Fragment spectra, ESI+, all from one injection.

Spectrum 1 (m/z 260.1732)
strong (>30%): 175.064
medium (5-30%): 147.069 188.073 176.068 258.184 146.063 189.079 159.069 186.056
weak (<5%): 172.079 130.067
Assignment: Reads as calcium adduct ion (CaC15H26N+). A better scan would help confirm this. (p = 0.61). tR 4.3 min.

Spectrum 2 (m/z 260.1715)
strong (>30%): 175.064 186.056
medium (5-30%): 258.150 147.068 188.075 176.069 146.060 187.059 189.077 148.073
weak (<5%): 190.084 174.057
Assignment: Reads as calcium adduct ion (CaC15H26N+). A better scan would help confirm this. (p = 0.73). tR 4.4 min.

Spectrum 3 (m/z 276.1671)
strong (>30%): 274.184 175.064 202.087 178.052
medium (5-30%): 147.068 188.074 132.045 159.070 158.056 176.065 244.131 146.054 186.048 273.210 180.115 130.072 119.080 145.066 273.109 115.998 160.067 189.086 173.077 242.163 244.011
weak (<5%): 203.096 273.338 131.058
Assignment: Reads as calcium adduct ion (CaC15H26NO+). A better scan would help confirm this. (p = 0.68). tR 4.1 min.

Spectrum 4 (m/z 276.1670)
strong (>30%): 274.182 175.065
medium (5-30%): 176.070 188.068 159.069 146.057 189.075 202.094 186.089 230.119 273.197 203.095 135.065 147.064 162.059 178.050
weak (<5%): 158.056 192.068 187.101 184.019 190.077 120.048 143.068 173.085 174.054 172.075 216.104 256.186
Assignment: Reads as calcium adduct ion (CaC15H26NO+). A better scan would help confirm this. (p = 0.66). tR 4.2 min.

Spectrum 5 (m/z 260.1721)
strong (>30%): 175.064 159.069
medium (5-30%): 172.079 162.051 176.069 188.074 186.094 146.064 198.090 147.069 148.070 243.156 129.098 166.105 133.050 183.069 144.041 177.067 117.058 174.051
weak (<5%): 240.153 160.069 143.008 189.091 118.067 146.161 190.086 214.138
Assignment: Reads as calcium adduct ion (CaC15H26N+). (p = 0.82). tR 3.5 min.

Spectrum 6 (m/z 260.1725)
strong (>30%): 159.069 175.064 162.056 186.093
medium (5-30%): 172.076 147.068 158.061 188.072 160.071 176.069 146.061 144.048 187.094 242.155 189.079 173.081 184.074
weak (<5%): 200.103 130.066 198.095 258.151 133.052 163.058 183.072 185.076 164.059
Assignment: Reads as calcium adduct ion (CaC15H26N+). (p = 0.82). tR 3.8 min.

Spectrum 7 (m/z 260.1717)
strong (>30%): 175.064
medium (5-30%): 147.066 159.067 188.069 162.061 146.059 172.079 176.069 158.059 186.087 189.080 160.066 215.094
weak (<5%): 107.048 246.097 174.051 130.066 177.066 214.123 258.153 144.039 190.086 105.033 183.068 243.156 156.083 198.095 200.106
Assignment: Reads as calcium adduct ion (CaC15H26N+). A better scan would help confirm this. (p = 0.67). tR 3.5 min.

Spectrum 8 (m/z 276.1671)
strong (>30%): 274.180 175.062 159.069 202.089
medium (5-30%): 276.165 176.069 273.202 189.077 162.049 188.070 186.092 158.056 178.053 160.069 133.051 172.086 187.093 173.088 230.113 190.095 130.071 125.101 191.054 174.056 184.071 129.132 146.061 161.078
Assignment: Reads as calcium adduct ion (CaC15H26NO+). A better scan would help confirm this. (p = 0.70). tR 4.1 min.

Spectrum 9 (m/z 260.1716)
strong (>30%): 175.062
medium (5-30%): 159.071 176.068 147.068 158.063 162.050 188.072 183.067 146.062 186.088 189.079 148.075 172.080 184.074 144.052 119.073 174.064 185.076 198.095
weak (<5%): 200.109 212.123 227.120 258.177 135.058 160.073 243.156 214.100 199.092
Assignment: Reads as calcium adduct ion (CaC15H26N+). A better scan would help confirm this. (p = 0.71). tR 3.7 min.

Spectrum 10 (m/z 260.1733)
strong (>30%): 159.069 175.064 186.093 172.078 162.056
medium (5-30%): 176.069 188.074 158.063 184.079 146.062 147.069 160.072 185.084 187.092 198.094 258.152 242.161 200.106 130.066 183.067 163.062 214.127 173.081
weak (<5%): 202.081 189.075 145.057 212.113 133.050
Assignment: Reads as calcium adduct ion (CaC15H26N+). (p = 0.82). tR 3.9 min.

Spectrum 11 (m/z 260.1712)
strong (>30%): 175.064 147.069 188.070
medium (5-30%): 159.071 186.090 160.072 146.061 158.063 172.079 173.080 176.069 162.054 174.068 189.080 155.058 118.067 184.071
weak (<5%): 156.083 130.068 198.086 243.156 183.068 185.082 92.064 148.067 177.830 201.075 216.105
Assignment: Reads as calcium adduct ion (CaC15H26N+). A better scan would help confirm this. (p = 0.60). tR 3.6 min.

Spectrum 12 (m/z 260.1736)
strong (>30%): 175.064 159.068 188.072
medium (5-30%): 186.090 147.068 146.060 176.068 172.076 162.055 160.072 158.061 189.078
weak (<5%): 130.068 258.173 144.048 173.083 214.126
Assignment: Reads as calcium adduct ion (CaC15H26N+). (p = 0.82). tR 4.1 min.

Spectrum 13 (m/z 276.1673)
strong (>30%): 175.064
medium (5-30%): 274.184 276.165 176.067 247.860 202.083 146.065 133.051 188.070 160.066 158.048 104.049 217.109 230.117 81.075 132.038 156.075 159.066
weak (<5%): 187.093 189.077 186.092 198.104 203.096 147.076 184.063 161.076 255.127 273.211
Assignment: Reads as calcium adduct ion (CaC15H26NO+). A better scan would help confirm this. (p = 0.69). tR 4.0 min.

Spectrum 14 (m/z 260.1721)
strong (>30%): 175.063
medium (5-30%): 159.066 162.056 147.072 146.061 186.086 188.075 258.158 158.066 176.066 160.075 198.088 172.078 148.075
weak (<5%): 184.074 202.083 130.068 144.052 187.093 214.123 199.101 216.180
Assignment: Reads as calcium adduct ion (CaC15H26N+). (p = 0.70). tR 3.7 min.

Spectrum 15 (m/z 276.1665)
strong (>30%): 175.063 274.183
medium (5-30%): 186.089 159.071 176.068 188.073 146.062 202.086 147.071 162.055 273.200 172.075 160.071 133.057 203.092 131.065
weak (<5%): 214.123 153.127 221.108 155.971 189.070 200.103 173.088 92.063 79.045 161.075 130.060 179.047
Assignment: Reads as calcium adduct ion (CaC15H26NO+). A better scan would help confirm this. (p = 0.63). tR 4.2 min.

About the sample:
Sample origin: Pseudomonas aeruginosa
Acquired on: microTOF LC
Study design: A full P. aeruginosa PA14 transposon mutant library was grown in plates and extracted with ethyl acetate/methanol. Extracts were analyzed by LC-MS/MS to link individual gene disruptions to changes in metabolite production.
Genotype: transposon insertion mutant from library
Extract: ethyl acetate/methanol
Strain: PA14
Project: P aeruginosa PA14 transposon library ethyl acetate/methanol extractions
